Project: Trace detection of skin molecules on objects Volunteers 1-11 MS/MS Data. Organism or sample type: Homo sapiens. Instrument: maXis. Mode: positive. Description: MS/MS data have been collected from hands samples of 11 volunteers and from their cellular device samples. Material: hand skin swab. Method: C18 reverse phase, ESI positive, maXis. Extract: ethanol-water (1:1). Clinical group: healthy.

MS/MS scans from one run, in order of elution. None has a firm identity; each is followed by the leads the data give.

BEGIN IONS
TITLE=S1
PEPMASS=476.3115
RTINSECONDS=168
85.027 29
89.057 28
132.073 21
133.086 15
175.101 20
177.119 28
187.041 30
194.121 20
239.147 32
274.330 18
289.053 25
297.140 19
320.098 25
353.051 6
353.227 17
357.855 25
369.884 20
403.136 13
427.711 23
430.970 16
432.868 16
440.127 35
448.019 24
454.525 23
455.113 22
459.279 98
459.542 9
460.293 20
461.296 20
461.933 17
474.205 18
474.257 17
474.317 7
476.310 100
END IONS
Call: Best ion formula, uncertain: C20H46NO11+. A better scan would help confirm this. Some main peaks are unassigned, so the spectrum may be mixed.

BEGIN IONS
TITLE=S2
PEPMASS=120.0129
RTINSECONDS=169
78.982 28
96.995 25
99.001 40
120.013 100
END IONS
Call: Best ion formula, uncertain: C3H6NO2S+. A better scan would help confirm this.

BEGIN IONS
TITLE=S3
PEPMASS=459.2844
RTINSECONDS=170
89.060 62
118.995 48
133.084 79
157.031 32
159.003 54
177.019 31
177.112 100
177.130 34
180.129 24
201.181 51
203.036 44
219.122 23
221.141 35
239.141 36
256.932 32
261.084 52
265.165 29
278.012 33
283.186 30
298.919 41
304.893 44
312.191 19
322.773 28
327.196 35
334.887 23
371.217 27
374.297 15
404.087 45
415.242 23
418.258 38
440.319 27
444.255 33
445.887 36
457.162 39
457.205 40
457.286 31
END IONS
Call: Best ion formula, uncertain: C20H43O11+. Some main peaks are unassigned, so the spectrum may be mixed.
